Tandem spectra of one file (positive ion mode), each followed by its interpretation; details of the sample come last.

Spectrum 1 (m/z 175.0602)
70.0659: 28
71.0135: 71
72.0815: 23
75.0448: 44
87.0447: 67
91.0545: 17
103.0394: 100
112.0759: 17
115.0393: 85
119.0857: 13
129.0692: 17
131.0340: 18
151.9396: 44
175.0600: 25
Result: Mass differences fit C2H4O2 to 115.0393. By mass alone: 131.0340 C5H7O4+, 115.0393 C5H7O3+, 112.0759 C6H10NO+, 103.0394 C4H7O3+, 87.0447 C4H7O2+, 75.0448 C3H7O2+, 71.0135 C3H3O2+, 70.0659 C4H8N+. tR 274 s.

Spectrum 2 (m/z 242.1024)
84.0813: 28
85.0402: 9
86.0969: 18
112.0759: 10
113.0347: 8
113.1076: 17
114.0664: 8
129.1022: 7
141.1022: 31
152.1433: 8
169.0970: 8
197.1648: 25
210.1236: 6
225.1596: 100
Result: By mass alone: 114.0664 C4H8N3O+, 112.0759 C6H10NO+, 86.0969 C5H12N+, 85.0402 C3H5N2O+, 84.0813 C5H10N+. tR 276 s.

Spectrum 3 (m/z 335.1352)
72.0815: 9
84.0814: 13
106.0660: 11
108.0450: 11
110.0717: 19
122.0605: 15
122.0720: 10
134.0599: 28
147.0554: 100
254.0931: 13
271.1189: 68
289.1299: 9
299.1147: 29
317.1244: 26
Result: Likely formula C15H18N4O5 ([M+H]+, ion C15H19N4O5+). (p = 0.73). tR 281 s.
Peak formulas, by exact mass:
- 317.1244 C15H17N4O4+
- 299.1147 C15H15N4O3+
- 289.1299 C14H17N4O3+
- 271.1189 C14H15N4O2+
- 254.0931 C14H12N3O2+
- 147.0554 C8H7N2O+
- 134.0599 C8H8NO+
- 122.0720 C6H8N3+
- 122.0605 C7H8NO+
- 110.0717 C5H8N3+
- 108.0450 C6H6NO+
- 106.0660 C7H8N+
- 84.0814 C5H10N+
- 72.0815 C4H10N+
Structure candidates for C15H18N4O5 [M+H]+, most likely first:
- O=Cc1ccc(CO)n1CCC(=O)NC(Cc1cnc[nH]1)C(=O)O (in silico) 12%
- Cc1ncc(CC(=O)NC(Cc2cnc[nH]2)C(=O)O)c(CO)c1O (in silico) 5%
- other 83%

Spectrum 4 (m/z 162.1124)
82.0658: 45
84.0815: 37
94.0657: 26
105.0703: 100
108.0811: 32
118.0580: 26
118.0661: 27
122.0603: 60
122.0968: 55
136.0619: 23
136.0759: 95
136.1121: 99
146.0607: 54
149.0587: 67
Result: Ion formula probably C7H16NO3+. Some main peaks are unassigned, so the spectrum may be mixed. tR 286 s.

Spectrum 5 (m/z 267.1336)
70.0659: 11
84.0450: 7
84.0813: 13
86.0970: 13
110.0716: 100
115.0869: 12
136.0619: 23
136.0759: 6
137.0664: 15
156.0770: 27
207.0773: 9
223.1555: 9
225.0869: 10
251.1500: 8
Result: By mass alone: 136.0759 C8H10NO+, 136.0619 C5H6N5+, 115.0869 C5H11N2O+, 110.0716 C5H8N3+, 86.0970 C5H12N+, 84.0813 C5H10N+, 84.0450 C4H6NO+, 70.0659 C4H8N+. tR 287 s.

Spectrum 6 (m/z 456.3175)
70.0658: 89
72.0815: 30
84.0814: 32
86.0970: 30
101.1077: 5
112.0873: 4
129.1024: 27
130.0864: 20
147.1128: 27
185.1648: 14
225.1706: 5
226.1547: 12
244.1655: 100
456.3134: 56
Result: By mass alone: 147.1128 C6H15N2O2+, 130.0864 C6H12NO2+, 129.1024 C6H13N2O+, 101.1077 C5H13N2+, 86.0970 C5H12N+, 84.0814 C5H10N+, 72.0815 C4H10N+, 70.0658 C4H8N+. Tentative formulas, best first: C22H42N5O5+ 0.31. tR 292 s.

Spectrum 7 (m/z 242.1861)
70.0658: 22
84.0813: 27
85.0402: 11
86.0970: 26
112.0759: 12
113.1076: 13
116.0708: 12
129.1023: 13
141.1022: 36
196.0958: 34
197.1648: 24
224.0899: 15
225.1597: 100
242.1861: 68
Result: Ion formula probably C12H24N3O2+. (p = 0.79). tR 304 s.
Peak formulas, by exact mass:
- 242.1861 C12H24N3O2+ precursor
- 225.1597 C12H21N2O2+
- 197.1648 C11H21N2O+
- 141.1022 C7H13N2O+
- 129.1023 C6H13N2O+
- 116.0708 C5H10NO2+
- 113.1076 C6H13N2+
- 112.0759 C6H10NO+
- 86.0970 C5H12N+
- 85.0402 C3H5N2O+
- 84.0813 C5H10N+
- 70.0658 C4H8N+

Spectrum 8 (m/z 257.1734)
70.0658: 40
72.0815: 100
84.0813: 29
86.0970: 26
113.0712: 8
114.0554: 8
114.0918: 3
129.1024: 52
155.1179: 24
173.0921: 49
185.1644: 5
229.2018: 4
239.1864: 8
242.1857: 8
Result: By mass alone: 86.0970 C5H12N+, 84.0813 C5H10N+, 72.0815 C4H10N+, 70.0658 C4H8N+. tR 309 s.

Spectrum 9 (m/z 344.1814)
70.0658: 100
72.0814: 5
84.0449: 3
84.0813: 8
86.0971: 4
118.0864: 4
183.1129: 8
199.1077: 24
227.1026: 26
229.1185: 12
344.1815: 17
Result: Likely Pro-Glu-Val, CC(C)C(NC(=O)C(CCC(=O)O)NC(=O)C1CCCN1)C(=O)O or a close isomer (C15H25N3O6, [M+H]+). (p = 0.77). tR 312 s.
Peak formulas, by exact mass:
- 344.1815 C15H26N3O6+ precursor
- 229.1185 C10H17N2O4+
- 227.1026 C10H15N2O4+
- 199.1077 C9H15N2O3+
- 183.1129 C9H15N2O2+
- 86.0971 C5H12N+
- 84.0813 C5H10N+
- 72.0814 C4H10N+
- 70.0658 C4H8N+
Structure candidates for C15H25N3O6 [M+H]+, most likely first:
- Pro-Glu-Val, CC(C)C(NC(=O)C(CCC(=O)O)NC(=O)C1CCCN1)C(=O)O 77%
- other 23%

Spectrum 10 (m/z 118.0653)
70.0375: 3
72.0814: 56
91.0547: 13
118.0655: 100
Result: Ion formula probably C8H8N+. tR 314 s.

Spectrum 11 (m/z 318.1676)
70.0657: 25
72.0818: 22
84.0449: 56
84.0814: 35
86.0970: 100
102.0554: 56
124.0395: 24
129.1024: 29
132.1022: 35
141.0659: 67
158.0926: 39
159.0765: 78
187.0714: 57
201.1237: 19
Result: [M+H]+ of C13H23N3O6; a weak lead is Gly-Glu-Leu, CC(C)CC(NC(=O)C(CCC(=O)O)NC(=O)CN)C(=O)O or something close to it. Likely class: Carboxylic acids and derivatives. (p = 0.50). tR 321 s.
Peak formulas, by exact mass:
- 201.1237 C9H17N2O3+
- 187.0714 C7H11N2O4+
- 159.0765 C6H11N2O3+
- 158.0926 C6H12N3O2+
- 141.0659 C6H9N2O2+
- 132.1022 C6H14NO2+
- 129.1024 C6H13N2O+
- 124.0395 C6H6NO2+
- 102.0554 C4H8NO2+
- 86.0970 C5H12N+
- 84.0814 C5H10N+
- 84.0449 C4H6NO+
- 72.0818 C4H10N+
- 70.0657 C4H8N+
Structure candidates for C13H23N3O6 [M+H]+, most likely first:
- Gly-Glu-Leu, CC(C)CC(NC(=O)C(CCC(=O)O)NC(=O)CN)C(=O)O 33%
- Gly-Glu-Ile, CCC(C)C(NC(=O)C(CCC(=O)O)NC(=O)CN)C(=O)O 9%
- other 58%

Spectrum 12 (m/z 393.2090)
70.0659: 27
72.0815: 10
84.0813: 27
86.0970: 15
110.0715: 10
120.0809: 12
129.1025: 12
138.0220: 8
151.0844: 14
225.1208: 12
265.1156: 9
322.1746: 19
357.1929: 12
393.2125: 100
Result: By mass alone: 129.1025 C6H13N2O+, 120.0809 C8H10N+, 110.0715 C5H8N3+, 86.0970 C5H12N+, 84.0813 C5H10N+, 72.0815 C4H10N+, 70.0659 C4H8N+. Tentative formulas, best first: C14H29N6O7+ 0.17. tR 324 s.

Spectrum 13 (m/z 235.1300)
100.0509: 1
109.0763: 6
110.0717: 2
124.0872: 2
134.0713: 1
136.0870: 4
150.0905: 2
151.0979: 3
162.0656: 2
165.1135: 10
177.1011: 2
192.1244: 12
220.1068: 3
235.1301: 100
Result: Likely formula C10H14N6O ([M+H]+, ion C10H15N6O+). (p = 0.74). tR 329 s.
Peak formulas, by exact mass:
- 235.1301 C10H15N6O+ precursor
- 220.1068 C9H12N6O+•
- 192.1244 C9H14N5+
- 177.1011 C8H11N5+•
- 165.1135 C8H13N4+
- 162.0656 C8H8N3O+
- 151.0979 C7H11N4+
- 150.0905 C7H10N4+•
- 136.0870 C7H10N3+
- 134.0713 C7H8N3+
- 124.0872 C6H10N3+
- 110.0717 C5H8N3+
- 109.0763 C6H9N2+
- 100.0509 C3H6N3O+

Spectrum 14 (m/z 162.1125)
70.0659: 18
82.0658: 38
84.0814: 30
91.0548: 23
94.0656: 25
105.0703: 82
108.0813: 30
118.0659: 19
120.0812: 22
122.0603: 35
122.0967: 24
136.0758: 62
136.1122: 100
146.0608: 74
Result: Ion formula probably C7H16NO3+. Some main peaks are unassigned, so the spectrum may be mixed. tR 332 s.

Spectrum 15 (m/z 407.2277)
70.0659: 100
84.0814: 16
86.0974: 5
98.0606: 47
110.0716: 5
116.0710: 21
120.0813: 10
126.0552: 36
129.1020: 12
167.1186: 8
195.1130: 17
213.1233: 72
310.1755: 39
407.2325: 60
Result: By mass alone: 167.1186 C9H15N2O+, 126.0552 C6H8NO2+, 120.0813 C8H10N+, 116.0710 C5H10NO2+, 110.0716 C5H8N3+, 98.0606 C5H8NO+, 84.0814 C5H10N+, 70.0659 C4H8N+. tR 338 s.

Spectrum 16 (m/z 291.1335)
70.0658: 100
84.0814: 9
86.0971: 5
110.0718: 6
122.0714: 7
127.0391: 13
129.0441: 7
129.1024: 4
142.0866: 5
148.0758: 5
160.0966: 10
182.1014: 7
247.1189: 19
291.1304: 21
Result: Ion formula probably C15H19N2O4+. This ion alone may not settle the call. (p = 0.88). tR 352 s.
Peak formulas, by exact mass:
- 160.0966 C7H14NO3+
- 148.0758 C9H10NO+
- 142.0866 C7H12NO2+
- 129.1024 C6H13N2O+
- 129.0441 C8H5N2+
- 127.0391 C6H7O3+
- 86.0971 C5H12N+
- 84.0814 C5H10N+
- 70.0658 C4H8N+

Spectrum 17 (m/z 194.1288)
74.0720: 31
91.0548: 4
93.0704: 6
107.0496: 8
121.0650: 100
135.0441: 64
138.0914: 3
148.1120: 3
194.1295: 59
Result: Ion formula probably C10H16N3O+. (p = 0.51). tR 355 s.
Peak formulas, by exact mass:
- 194.1295 C10H16N3O+ precursor
- 121.0650 C8H9O+
- 107.0496 C7H7O+
- 93.0704 C7H9+

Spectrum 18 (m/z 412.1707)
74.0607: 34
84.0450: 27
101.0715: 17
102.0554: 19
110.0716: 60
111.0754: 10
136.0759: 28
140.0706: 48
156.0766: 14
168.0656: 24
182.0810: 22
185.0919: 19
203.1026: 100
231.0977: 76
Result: [M+H]+ of C18H25N3O8; a weak lead is Thr-Glu-Tyr, CC(O)C(N)C(=O)NC(CCC(=O)O)C(=O)NC(Cc1ccc(O)cc1)C(=O)O or something close to it. (p = 0.52). tR 357 s.
Peak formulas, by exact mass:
- 231.0977 C9H15N2O5+
- 203.1026 C8H15N2O4+
- 185.0919 C8H13N2O3+
- 182.0810 C9H12NO3+
- 168.0656 C8H10NO3+
- 156.0766 C6H10N3O2+
- 140.0706 C7H10NO2+
- 136.0759 C8H10NO+
- 110.0716 C5H8N3+
- 102.0554 C4H8NO2+
- 101.0715 C4H9N2O+
- 84.0450 C4H6NO+
- 74.0607 C3H8NO+
Structure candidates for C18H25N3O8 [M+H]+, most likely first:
- Thr-Glu-Tyr, CC(O)C(N)C(=O)NC(CCC(=O)O)C(=O)NC(Cc1ccc(O)cc1)C(=O)O 40%
- Glu-Thr-Tyr, CC(O)C(NC(=O)C(N)CCC(=O)O)C(=O)NC(Cc1ccc(O)cc1)C(=O)O 4%
- other 56%

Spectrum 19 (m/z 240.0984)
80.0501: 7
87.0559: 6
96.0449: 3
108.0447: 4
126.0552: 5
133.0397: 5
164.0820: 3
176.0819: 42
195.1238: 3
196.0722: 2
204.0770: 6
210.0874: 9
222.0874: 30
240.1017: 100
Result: Mass differences fit H2O to 222.0874, CH2O to 210.0874, 2 H2O to 204.0770, CH2O2 + H2O to 176.0819. Tentative formulas, best first: C10H14N3O4+ 0.78. Top candidate: [M+H]+ of C10H13N3O4. Under C10H14N3O4+: main product ions: 222.0874 C10H12N3O3+, 210.0874 C9H12N3O3+, 204.0770 C10H10N3O2+, 196.0722 C8H10N3O3+, 176.0819 C9H10N3O+, 164.0820 C8H10N3O+, 133.0397 C7H5N2O+, 126.0552 C6H8NO2+, 108.0447 C6H6NO+, 96.0449 C5H6NO+, 87.0559 C3H7N2O+, 80.0501 C5H6N+. tR 363 s.

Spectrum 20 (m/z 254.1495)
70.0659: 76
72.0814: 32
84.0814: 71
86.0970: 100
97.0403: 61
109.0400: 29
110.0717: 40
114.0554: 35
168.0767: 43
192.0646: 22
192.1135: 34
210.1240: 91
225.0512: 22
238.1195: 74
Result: Ion formula probably C12H20N3O3+. This ion alone may not settle the call. (p = 0.69). tR 364 s.
Peak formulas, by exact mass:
- 238.1195 C11H16N3O3+
- 210.1240 C10H16N3O2+
- 192.1135 C10H14N3O+
- 168.0767 C7H10N3O2+
- 114.0554 C5H8NO2+
- 110.0717 C5H8N3+
- 109.0400 C5H5N2O+
- 97.0403 C4H5N2O+
- 86.0970 C5H12N+
- 84.0814 C5H10N+
- 72.0814 C4H10N+
- 70.0659 C4H8N+

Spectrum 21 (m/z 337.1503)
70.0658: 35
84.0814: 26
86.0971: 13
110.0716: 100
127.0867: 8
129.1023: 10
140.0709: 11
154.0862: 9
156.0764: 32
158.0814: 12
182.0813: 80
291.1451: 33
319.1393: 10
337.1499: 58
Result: Likely formula C15H20N4O5 ([M+H]+, ion C15H21N4O5+). (p = 0.84). tR 365 s.
Peak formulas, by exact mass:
- 337.1499 C15H21N4O5+ precursor
- 291.1451 C14H19N4O3+
- 182.0813 C9H12NO3+
- 158.0814 C7H12NO3+
- 156.0764 C6H10N3O2+
- 154.0862 C8H12NO2+
- 140.0709 C7H10NO2+
- 129.1023 C6H13N2O+
- 127.0867 C6H11N2O+
- 110.0716 C5H8N3+
- 86.0971 C5H12N+
- 84.0814 C5H10N+
- 70.0658 C4H8N+

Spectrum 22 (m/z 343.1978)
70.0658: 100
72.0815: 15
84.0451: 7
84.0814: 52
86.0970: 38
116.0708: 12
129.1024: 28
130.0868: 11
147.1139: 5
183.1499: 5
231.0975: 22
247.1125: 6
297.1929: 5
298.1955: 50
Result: By mass alone: 130.0868 C6H12NO2+, 129.1024 C6H13N2O+, 116.0708 C5H10NO2+, 86.0970 C5H12N+, 84.0814 C5H10N+, 84.0451 C4H6NO+, 72.0815 C4H10N+, 70.0658 C4H8N+. tR 381 s.

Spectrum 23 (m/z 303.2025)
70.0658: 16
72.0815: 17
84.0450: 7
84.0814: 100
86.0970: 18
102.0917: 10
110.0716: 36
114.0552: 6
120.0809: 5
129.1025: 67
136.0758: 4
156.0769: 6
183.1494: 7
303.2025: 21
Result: Ion formula probably C13H27N4O4+. (p = 0.59). tR 384 s.
Peak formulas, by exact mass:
- 303.2025 C13H27N4O4+ precursor
- 183.1494 C10H19N2O+
- 156.0769 C6H10N3O2+
- 136.0758 C8H10NO+
- 129.1025 C6H13N2O+
- 120.0809 C8H10N+
- 114.0552 C5H8NO2+
- 110.0716 C5H8N3+
- 102.0917 C5H12NO+
- 86.0970 C5H12N+
- 84.0814 C5H10N+
- 84.0450 C4H6NO+
- 72.0815 C4H10N+
- 70.0658 C4H8N+
Structure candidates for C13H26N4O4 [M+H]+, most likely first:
- Val-Lys-Gly, CC(C)C(N)C(=O)NC(CCCCN)C(=O)NCC(=O)O 6%
- Lys-Val-Gly, CC(C)C(NC(=O)C(N)CCCCN)C(=O)NCC(=O)O 6%
- glycylvalyllysine, CC(C)C(NC(=O)CN)C(=O)NC(CCCCN)C(=O)O 5%
- Lys-Gly-Val, CC(C)C(NC(=O)CNC(=O)C(N)CCCCN)C(=O)O 4%
- valylglycyllysine, CC(C)C(N)C(=O)NCC(=O)NC(CCCCN)C(=O)O 3%
- other 76%

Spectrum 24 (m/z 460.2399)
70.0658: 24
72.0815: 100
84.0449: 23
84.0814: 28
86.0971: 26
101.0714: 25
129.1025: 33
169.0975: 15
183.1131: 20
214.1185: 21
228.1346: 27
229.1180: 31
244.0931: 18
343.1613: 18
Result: Ion formula probably C19H34N5O8+. (p = 0.74). tR 386 s.
Peak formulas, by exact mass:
- 343.1613 C14H23N4O6+
- 244.0931 C9H14N3O5+
- 229.1180 C10H17N2O4+
- 228.1346 C10H18N3O3+
- 214.1185 C9H16N3O3+
- 183.1131 C9H15N2O2+
- 169.0975 C8H13N2O2+
- 129.1025 C6H13N2O+
- 101.0714 C4H9N2O+
- 86.0971 C5H12N+
- 84.0814 C5H10N+
- 84.0449 C4H6NO+
- 72.0815 C4H10N+
- 70.0658 C4H8N+
Structure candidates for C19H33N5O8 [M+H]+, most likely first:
- CC(C)CC(NC(=O)C(CC(N)=O)NC(=O)C(N)C(C)C)C(=O)NC(CC(=O)O)C(=O)O 14%
- other 86%

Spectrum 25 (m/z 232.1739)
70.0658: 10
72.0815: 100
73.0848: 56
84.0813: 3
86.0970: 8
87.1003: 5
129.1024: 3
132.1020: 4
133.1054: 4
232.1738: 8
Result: Likely formula C11H22N2O3 ([M+H]+, ion C11H23N2O3+). Likely class: Carboxylic acids and derivatives. The selected precursor is its M+1 isotope peak. (p = 0.93). tR 392 s.

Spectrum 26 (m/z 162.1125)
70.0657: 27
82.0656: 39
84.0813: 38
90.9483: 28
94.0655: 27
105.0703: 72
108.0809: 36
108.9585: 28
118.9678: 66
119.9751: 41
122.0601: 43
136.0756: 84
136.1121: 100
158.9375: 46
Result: Ion formula probably C7H16NO3+. Some main peaks are unassigned, so the spectrum may be mixed. tR 395 s.

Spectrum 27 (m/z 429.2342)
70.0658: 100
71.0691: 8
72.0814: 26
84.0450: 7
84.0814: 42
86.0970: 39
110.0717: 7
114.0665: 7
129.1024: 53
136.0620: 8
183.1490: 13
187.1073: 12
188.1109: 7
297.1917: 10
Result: Ion formula probably C19H33N4O7+. This spectrum alone may not be enough to confirm it. (p = 0.64). tR 398 s.
Peak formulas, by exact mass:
- 187.1073 C8H15N2O3+
- 183.1490 C10H19N2O+
- 129.1024 C6H13N2O+
- 114.0665 C4H8N3O+
- 110.0717 C5H8N3+
- 86.0970 C5H12N+
- 84.0814 C5H10N+
- 84.0450 C4H6NO+
- 72.0814 C4H10N+
- 70.0658 C4H8N+

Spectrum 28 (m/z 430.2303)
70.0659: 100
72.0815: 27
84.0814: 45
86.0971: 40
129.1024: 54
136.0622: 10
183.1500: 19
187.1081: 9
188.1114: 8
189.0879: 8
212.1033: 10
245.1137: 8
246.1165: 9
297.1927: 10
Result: By mass alone: 136.0622 C5H6N5+, 129.1024 C6H13N2O+, 86.0971 C5H12N+, 84.0814 C5H10N+, 72.0815 C4H10N+, 70.0659 C4H8N+. tR 400 s.

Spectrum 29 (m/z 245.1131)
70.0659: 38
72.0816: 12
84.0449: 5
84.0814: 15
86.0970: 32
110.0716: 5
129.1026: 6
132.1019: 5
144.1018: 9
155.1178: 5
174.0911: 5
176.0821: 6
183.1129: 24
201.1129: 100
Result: Likely formula C10H16N2O5 ([M+H]+, ion C10H17N2O5+). (p = 0.83). tR 402 s.
Peak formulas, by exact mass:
- 183.1129 C9H15N2O2+
- 155.1178 C8H15N2O+
- 144.1018 C7H14NO2+
- 132.1019 C6H14NO2+
- 129.1026 C6H13N2O+
- 86.0970 C5H12N+
- 84.0814 C5H10N+
- 84.0449 C4H6NO+
- 72.0816 C4H10N+
- 70.0659 C4H8N+

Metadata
Mass spectrometer: Q Exactive
Study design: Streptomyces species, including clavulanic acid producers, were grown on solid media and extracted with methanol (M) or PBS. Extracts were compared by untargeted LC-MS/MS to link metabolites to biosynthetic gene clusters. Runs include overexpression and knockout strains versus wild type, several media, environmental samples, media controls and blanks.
Medium: SY
Extract: methanol
Run type: medium control
Title: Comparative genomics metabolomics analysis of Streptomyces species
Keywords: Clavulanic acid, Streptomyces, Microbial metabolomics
